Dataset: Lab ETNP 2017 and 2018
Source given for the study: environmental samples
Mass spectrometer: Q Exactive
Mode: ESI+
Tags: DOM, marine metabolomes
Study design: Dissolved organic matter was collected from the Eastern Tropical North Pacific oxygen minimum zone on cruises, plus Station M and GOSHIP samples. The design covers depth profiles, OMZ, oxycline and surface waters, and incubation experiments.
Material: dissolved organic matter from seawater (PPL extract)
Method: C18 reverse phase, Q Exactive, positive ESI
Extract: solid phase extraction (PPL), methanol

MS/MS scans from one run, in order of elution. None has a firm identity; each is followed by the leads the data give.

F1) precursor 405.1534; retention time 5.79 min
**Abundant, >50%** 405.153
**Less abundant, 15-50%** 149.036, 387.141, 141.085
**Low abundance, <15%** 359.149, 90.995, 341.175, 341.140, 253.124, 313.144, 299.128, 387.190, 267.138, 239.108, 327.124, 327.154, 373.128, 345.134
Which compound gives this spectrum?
Likely calcium adduct ion: CaC15H29N2O8+. Confidence 0.66.

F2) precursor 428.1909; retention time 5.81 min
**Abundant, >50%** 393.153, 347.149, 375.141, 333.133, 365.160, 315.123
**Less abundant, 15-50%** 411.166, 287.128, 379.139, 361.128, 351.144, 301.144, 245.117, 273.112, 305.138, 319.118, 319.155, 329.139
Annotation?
Ion C20H30NO9+, likely [M+NH4]+ of C20H26O9; structure open. Confidence 0.96.
Peaks:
  411.166 = C20H27O9+ (loss of NH3)
  379.139 = C19H23O8+ (loss of CH7NO)
  365.160 = C19H25O7+ (loss of CH5NO2)
  361.128 = C19H21O7+ (loss of CH9NO2)
  351.144 = C18H23O7+ (loss of C2H7NO2)
  347.149 = C19H23O6+ (loss of CH7NO3)
  333.133 = C18H21O6+ (loss of C2H9NO3)
  329.139 = C19H21O5+ (loss of CH9NO4)
  319.155 = C18H23O5+
  319.118 = C17H19O6+
  315.123 = C18H19O5+
  305.138 = C17H21O5+
  301.144 = C18H21O4+
  287.128 = C17H19O4+
  245.117 = C15H17O3+

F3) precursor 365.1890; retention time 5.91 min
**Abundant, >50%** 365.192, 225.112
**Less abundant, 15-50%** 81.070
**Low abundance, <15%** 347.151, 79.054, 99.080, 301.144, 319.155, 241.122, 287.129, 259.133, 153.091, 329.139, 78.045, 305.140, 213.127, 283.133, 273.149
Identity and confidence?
Likely calcium adduct ion: CaC13H33N4O3S+. Confidence 0.63.

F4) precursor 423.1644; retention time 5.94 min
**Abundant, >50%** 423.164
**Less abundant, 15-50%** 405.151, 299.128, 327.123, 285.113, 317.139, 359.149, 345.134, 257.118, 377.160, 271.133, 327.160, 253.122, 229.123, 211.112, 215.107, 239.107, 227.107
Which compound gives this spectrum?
Ion C21H27O9+, likely [M+H]+ of C21H26O9; structure open. Confidence 0.87.
Peaks:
  423.164 = C21H27O9+ (precursor)
  377.160 = C20H25O7+ (loss of CH2O2)
  359.149 = C20H23O6+ (loss of CH2O2 + H2O)
  345.134 = C19H21O6+ (loss of C2H6O3)
  327.160 = C20H23O4+ (loss of CH4O5)
  327.123 = C19H19O5+ (loss of C2H8O4)
  317.139 = C18H21O5+
  299.128 = C18H19O4+
  285.113 = C17H17O4+
  271.133 = C17H19O3+
  257.118 = C16H17O3+
  253.122 = C17H17O2+
  239.107 = C16H15O2+
  229.123 = C15H17O2+
  227.107 = C15H15O2+
  215.107 = C14H15O2+
  211.112 = C15H15O+

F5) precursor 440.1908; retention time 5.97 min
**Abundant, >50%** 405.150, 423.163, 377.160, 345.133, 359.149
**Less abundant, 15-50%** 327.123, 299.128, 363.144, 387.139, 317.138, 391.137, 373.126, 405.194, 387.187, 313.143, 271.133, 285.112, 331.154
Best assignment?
Ion C21H30NO9+, likely [M+NH4]+ of C21H26O9; structure open. Confidence 0.96.
Peaks:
  377.160 = C20H25O7+ (loss of CH5NO2)
  363.144 = C19H23O7+ (loss of C2H7NO2)
  359.149 = C20H23O6+ (loss of CH7NO3)
  345.133 = C19H21O6+ (loss of C2H9NO3)
  331.154 = C19H23O5+
  327.123 = C19H19O5+
  317.138 = C18H21O5+
  313.143 = C19H21O4+
  299.128 = C18H19O4+
  271.133 = C17H19O3+

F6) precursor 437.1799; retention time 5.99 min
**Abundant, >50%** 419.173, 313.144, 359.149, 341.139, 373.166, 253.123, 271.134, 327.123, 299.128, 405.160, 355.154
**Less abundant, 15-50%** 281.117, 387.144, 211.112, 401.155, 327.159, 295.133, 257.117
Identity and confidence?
Ion C22H29O9+, likely [M+H]+ of C22H28O9; structure open. Confidence 0.94.
Peaks:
  387.144 = C21H23O7+ (loss of CH6O2)
  373.166 = C21H25O6+ (loss of CH2O2 + H2O)
  359.149 = C20H23O6+ (loss of C2H6O3)
  355.154 = C21H23O5+ (loss of CH6O4)
  341.139 = C20H21O5+ (loss of C2H8O4)
  327.159 = C20H23O4+
  327.123 = C19H19O5+
  313.144 = C19H21O4+
  299.128 = C18H19O4+
  295.133 = C19H19O3+
  271.134 = C17H19O3+
  257.117 = C16H17O3+
  253.123 = C17H17O2+
  211.112 = C15H15O+

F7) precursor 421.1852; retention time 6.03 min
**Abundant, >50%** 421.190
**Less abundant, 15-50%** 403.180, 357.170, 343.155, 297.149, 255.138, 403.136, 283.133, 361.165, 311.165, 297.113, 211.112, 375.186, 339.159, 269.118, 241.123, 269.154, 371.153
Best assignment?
Ion C22H29O8+, likely [M+H]+ of C22H28O8; structure open. Confidence 0.89.
Peaks:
  421.190 = C22H29O8+ (precursor)
  361.165 = C20H25O6+ (loss of C2H4O2)
  357.170 = C21H25O5+ (loss of CH2O2 + H2O)
  339.159 = C21H23O4+ (loss of CH6O4)
  311.165 = C20H23O3+
  297.149 = C19H21O3+
  283.133 = C18H19O3+
  269.154 = C18H21O2+
  269.118 = C17H17O3+
  255.138 = C17H19O2+
  241.123 = C16H17O2+
  211.112 = C15H15O+

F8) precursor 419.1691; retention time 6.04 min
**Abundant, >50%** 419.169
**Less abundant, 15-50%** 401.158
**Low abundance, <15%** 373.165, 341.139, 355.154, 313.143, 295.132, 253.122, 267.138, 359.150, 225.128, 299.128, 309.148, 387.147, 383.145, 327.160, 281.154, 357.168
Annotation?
Reads as metal adduct ion. Confidence 0.69.

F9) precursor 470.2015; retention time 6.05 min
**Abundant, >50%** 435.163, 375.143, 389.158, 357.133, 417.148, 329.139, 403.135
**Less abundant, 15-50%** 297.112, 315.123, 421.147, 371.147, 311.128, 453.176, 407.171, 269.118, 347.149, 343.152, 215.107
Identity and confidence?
Ion C22H32NO10+, likely [M+NH4]+ of C22H28O10; structure open. Confidence 0.97.
Peaks:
  453.176 = C22H29O10+ (loss of NH3)
  407.171 = C21H27O8+ (loss of CH5NO2)
  375.143 = C20H23O7+ (loss of C2H9NO3)
  357.133 = C20H21O6+
  347.149 = C19H23O6+
  329.139 = C19H21O5+
  311.128 = C19H19O4+
  215.107 = C14H15O2+

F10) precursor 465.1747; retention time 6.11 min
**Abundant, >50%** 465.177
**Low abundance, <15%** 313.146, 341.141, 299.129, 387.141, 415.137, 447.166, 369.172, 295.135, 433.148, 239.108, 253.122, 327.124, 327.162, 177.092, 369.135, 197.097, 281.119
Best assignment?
Ion formula probably C23H29O10+. A better scan would help confirm this.

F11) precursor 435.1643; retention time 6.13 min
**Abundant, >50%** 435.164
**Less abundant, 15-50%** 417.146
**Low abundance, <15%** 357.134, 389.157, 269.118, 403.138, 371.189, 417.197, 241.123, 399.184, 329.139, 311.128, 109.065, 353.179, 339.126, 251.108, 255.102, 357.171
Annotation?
Ion formula C22H27O9+; adduct and structure open. A better scan would help confirm this. Confidence 0.97.
Peaks:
  435.164 = C22H27O9+ (precursor)
  403.138 = C21H23O8+ (loss of CH4O)
  357.134 = C20H21O6+ (loss of C2H6O3)
  329.139 = C19H21O5+
  311.128 = C19H19O4+
  255.102 = C16H15O3+
  251.108 = C17H15O2+
  241.123 = C16H17O2+
  109.065 = C7H9O+

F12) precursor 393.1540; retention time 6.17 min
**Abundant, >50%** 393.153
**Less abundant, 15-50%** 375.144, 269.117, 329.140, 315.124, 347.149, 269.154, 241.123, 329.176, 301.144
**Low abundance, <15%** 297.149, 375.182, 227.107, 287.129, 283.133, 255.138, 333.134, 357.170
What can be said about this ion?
Ion C20H25O8+, likely [M+H]+ of C20H24O8; structure open. Confidence 0.89.
Peaks:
  393.153 = C20H25O8+ (precursor)
  375.144 = C20H23O7+ (loss of H2O)
  347.149 = C19H23O6+ (loss of CH2O2)
  333.134 = C18H21O6+ (loss of C2H4O2)
  315.124 = C18H19O5+ (loss of C2H6O3)
  301.144 = C18H21O4+ (loss of C2H4O4)
  297.149 = C19H21O3+ (loss of CH4O5)
  287.129 = C17H19O4+
  283.133 = C18H19O3+
  269.154 = C18H21O2+
  269.117 = C17H17O3+
  255.138 = C17H19O2+
  241.123 = C16H17O2+
  227.107 = C15H15O2+

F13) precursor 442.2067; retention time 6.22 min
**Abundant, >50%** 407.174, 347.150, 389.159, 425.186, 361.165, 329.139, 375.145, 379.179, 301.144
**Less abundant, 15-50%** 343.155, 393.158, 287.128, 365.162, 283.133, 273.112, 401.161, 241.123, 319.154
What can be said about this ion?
Ion C21H32NO9+, likely [M+NH4]+ of C21H28O9; structure open. Confidence 0.96.
Peaks:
  389.159 = C21H25O7+ (loss of 2 H2O + NH3)
  375.145 = C20H23O7+ (loss of CH9NO2)
  361.165 = C20H25O6+ (loss of CH7NO3)
  347.150 = C19H23O6+ (loss of C2H9NO3)
  343.155 = C20H23O5+ (loss of CH9NO4)
  329.139 = C19H21O5+
  319.154 = C18H23O5+
  301.144 = C18H21O4+
  283.133 = C18H19O3+
  241.123 = C16H17O2+

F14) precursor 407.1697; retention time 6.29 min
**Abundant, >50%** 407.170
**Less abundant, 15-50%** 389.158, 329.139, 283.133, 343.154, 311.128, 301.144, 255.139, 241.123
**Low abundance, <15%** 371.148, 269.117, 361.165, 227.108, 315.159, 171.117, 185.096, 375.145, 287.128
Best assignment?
Ion C21H27O8+, likely [M+H]+ of C21H26O8; structure open. Confidence 0.93.
Peaks:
  407.170 = C21H27O8+ (precursor)
  375.145 = C20H23O7+ (loss of CH4O)
  361.165 = C20H25O6+ (loss of CH2O2)
  343.154 = C20H23O5+ (loss of CH2O2 + H2O)
  329.139 = C19H21O5+ (loss of C2H6O3)
  315.159 = C19H23O4+ (loss of C2H4O4)
  311.128 = C19H19O4+ (loss of C2H8O4)
  301.144 = C18H21O4+
  287.128 = C17H19O4+
  283.133 = C18H19O3+
  269.117 = C17H17O3+
  255.139 = C17H19O2+
  241.123 = C16H17O2+
  227.108 = C15H15O2+
  185.096 = C13H13O+
  171.117 = C13H15+

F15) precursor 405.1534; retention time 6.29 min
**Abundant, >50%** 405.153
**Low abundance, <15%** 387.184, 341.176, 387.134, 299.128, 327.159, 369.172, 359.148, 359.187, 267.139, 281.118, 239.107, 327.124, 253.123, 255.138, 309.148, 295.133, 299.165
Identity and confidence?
Ion formula C21H25O8+; adduct and structure open. May be an in-source fragment. Confidence 0.95.
Peaks:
  405.153 = C21H25O8+ (precursor)
  359.148 = C20H23O6+ (loss of CH2O2)
  327.159 = C20H23O4+ (loss of CH2O4)
  327.124 = C19H19O5+ (loss of C2H6O3)
  309.148 = C20H21O3+ (loss of CH4O5)
  299.165 = C19H23O3+
  299.128 = C18H19O4+
  295.133 = C19H19O3+
  281.118 = C18H17O3+
  255.138 = C17H19O2+
  253.123 = C17H17O2+
  239.107 = C16H15O2+

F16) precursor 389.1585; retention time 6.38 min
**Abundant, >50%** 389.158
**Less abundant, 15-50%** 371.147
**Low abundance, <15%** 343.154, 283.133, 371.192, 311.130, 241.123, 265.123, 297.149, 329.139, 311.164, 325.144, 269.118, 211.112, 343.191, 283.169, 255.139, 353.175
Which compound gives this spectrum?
Ion formula C21H25O7+; adduct and structure open. May be an in-source fragment. Confidence 0.94.
Peaks:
  389.158 = C21H25O7+ (precursor)
  343.154 = C20H23O5+ (loss of CH2O2)
  329.139 = C19H21O5+ (loss of C2H4O2)
  325.144 = C20H21O4+ (loss of CH2O2 + H2O)
  311.164 = C20H23O3+ (loss of CH2O4)
  297.149 = C19H21O3+ (loss of C2H4O4)
  283.169 = C19H23O2+
  283.133 = C18H19O3+
  269.118 = C17H17O3+
  265.123 = C18H17O2+
  255.139 = C17H19O2+
  241.123 = C16H17O2+
  211.112 = C15H15O+

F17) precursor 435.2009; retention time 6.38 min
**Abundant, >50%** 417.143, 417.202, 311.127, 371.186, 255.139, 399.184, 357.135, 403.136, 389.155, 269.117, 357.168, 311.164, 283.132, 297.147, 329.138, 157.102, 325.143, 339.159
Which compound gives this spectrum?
Ion C23H31O8+, likely [M+H]+ of C23H30O8; structure open. A better scan would help confirm this. Confidence 0.78.
Peaks:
  371.186 = C22H27O5+ (loss of CH2O2 + H2O)
  339.159 = C21H23O4+ (loss of C2H8O4)
  329.138 = C19H21O5+
  325.143 = C20H21O4+
  311.164 = C20H23O3+
  283.132 = C18H19O3+
  269.117 = C17H17O3+
  255.139 = C17H19O2+
  157.102 = C12H13+

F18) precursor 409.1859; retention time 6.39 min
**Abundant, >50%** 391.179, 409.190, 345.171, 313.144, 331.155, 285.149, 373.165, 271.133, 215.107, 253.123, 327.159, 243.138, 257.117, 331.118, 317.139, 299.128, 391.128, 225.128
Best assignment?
Ion C21H29O8+, likely [M+H]+ of C21H28O8; structure open. Confidence 0.94.
Peaks:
  409.190 = C21H29O8+ (precursor)
  373.165 = C21H25O6+ (loss of 2 H2O)
  345.171 = C20H25O5+ (loss of CH2O2 + H2O)
  331.155 = C19H23O5+ (loss of C2H6O3)
  331.118 = C18H19O6+ (loss of C3H10O2)
  327.159 = C20H23O4+ (loss of CH6O4)
  317.139 = C18H21O5+ (loss of C3H8O3)
  313.144 = C19H21O4+ (loss of C2H8O4)
  299.128 = C18H19O4+
  285.149 = C18H21O3+
  271.133 = C17H19O3+
  257.117 = C16H17O3+
  243.138 = C16H19O2+
  225.128 = C16H17O+
  215.107 = C14H15O2+

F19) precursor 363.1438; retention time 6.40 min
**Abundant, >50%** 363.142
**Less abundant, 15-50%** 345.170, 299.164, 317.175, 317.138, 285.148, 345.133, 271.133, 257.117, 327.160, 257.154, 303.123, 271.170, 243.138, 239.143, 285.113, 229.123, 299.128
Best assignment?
Ion C19H23O7+, likely [M+H]+ of C19H22O7; structure open. Confidence 0.88.
Peaks:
  363.142 = C19H23O7+ (precursor)
  345.133 = C19H21O6+ (loss of H2O)
  317.138 = C18H21O5+ (loss of CH2O2)
  303.123 = C17H19O5+ (loss of C2H4O2)
  299.128 = C18H19O4+ (loss of CH2O2 + H2O)
  285.148 = C18H21O3+ (loss of CH2O4)
  285.113 = C17H17O4+ (loss of C2H6O3)
  271.133 = C17H19O3+ (loss of C2H4O4)
  257.154 = C17H21O2+
  257.117 = C16H17O3+
  243.138 = C16H19O2+
  239.143 = C17H19O+
  229.123 = C15H17O2+

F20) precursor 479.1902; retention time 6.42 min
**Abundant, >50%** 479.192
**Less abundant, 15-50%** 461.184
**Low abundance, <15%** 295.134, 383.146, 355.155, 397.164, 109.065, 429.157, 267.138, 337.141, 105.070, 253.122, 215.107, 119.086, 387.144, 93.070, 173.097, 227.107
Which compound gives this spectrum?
Ion C24H31O10+, likely [M+H]+ of C24H30O10; structure open. A better scan would help confirm this. Confidence 0.79.
Peaks:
  479.192 = C24H31O10+ (precursor)
  397.164 = C23H25O6+ (loss of CH6O4)
  387.144 = C21H23O7+ (loss of C3H8O3)
  355.155 = C21H23O5+
  267.138 = C18H19O2+
  253.122 = C17H17O2+
  227.107 = C15H15O2+
  215.107 = C14H15O2+
  173.097 = C12H13O+
  119.086 = C9H11+
  109.065 = C7H9O+
  105.070 = C8H9+
  93.070 = C7H9+

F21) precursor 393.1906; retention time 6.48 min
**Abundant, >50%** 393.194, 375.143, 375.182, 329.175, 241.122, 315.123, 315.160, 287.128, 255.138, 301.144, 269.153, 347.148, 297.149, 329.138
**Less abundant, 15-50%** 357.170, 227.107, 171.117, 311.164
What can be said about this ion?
Ion C21H29O7+, likely [M+H]+ of C21H28O7; structure open. Confidence 0.90.
Peaks:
  393.194 = C21H29O7+ (precursor)
  357.170 = C21H25O5+ (loss of 2 H2O)
  347.148 = C19H23O6+ (loss of C2H6O)
  329.175 = C20H25O4+ (loss of CH2O2 + H2O)
  329.138 = C19H21O5+ (loss of C2H8O2)
  315.160 = C19H23O4+ (loss of C2H6O3)
  315.123 = C18H19O5+ (loss of C3H10O2)
  311.164 = C20H23O3+ (loss of CH6O4)
  301.144 = C18H21O4+ (loss of C3H8O3)
  297.149 = C19H21O3+ (loss of C2H8O4)
  287.128 = C17H19O4+
  269.153 = C18H21O2+
  255.138 = C17H19O2+
  241.122 = C16H17O2+
  227.107 = C15H15O2+
  171.117 = C13H15+

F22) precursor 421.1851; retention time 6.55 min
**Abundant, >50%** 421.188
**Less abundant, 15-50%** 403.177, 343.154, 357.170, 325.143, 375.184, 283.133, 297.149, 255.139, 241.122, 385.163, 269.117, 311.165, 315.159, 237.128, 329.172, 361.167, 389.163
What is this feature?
Ion C22H29O8+, likely [M+H]+ of C22H28O8; structure open. Confidence 0.92.
Peaks:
  421.188 = C22H29O8+ (precursor)
  357.170 = C21H25O5+ (loss of CH2O2 + H2O)
  343.154 = C20H23O5+ (loss of C2H6O3)
  325.143 = C20H21O4+ (loss of C2H8O4)
  315.159 = C19H23O4+
  311.165 = C20H23O3+
  297.149 = C19H21O3+
  283.133 = C18H19O3+
  269.117 = C17H17O3+
  255.139 = C17H19O2+
  241.122 = C16H17O2+
  237.128 = C17H17O+

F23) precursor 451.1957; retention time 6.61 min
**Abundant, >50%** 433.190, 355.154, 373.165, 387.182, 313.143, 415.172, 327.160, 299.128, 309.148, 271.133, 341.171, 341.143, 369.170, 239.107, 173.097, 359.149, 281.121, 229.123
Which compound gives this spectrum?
Ion formula probably C23H31O9+. Confidence 0.54.
Peaks:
  373.165 = C21H25O6+ (loss of C2H6O3)
  369.170 = C22H25O5+ (loss of CH6O4)
  359.149 = C20H23O6+ (loss of C3H8O3)
  355.154 = C21H23O5+ (loss of C2H8O4)
  327.160 = C20H23O4+
  313.143 = C19H21O4+
  309.148 = C20H21O3+
  299.128 = C18H19O4+
  271.133 = C17H19O3+
  239.107 = C16H15O2+
  229.123 = C15H17O2+
  173.097 = C12H13O+

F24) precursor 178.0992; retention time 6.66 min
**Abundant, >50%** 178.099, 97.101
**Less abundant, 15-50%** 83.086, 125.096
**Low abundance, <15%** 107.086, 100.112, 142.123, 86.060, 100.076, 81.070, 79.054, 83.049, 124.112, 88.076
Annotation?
Tentatively 8-chlorooctanamide, NC(=O)CCCCCCCCl (C8H16ClNO, [M+H]+). Class: Fatty Acyls. Confidence 0.64.
Peaks:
  178.099 = C8H17ClNO+ (precursor)
  142.123 = C8H16NO+ (loss of HCl)
  100.112 = C6H14N+ (loss of C2H3ClO)
  100.076 = C5H10NO+ (loss of C3H7Cl)
  97.101 = C7H13+ (loss of CH4ClNO)
  86.060 = C4H8NO+ (loss of C4H9Cl)
  83.086 = C6H11+ (loss of C2H6ClNO)
  83.049 = C5H7O+ (loss of C3H10ClN)
  81.070 = C6H9+ (loss of C2H8ClNO)
  79.054 = C6H7+ (loss of C2H10ClNO)
Ranked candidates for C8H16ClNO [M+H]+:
  8-chlorooctanamide, NC(=O)CCCCCCCCl: 0.64
  something else: 0.36

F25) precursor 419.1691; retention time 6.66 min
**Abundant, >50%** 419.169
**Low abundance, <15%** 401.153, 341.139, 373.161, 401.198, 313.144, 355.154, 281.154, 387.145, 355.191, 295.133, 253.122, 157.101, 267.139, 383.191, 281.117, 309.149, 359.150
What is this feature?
Ion formula C22H27O8+; adduct and structure open. A better scan would help confirm this. Confidence 0.95.
Peaks:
  419.169 = C22H27O8+ (precursor)
  387.145 = C21H23O7+ (loss of CH4O)
  359.150 = C20H23O6+ (loss of C2H4O2)
  355.154 = C21H23O5+ (loss of CH2O2 + H2O)
  341.139 = C20H21O5+ (loss of C2H6O3)
  313.144 = C19H21O4+
  309.149 = C20H21O3+
  295.133 = C19H19O3+
  281.154 = C19H21O2+
  281.117 = C18H17O3+
  267.139 = C18H19O2+
  253.122 = C17H17O2+
  157.101 = C12H13+
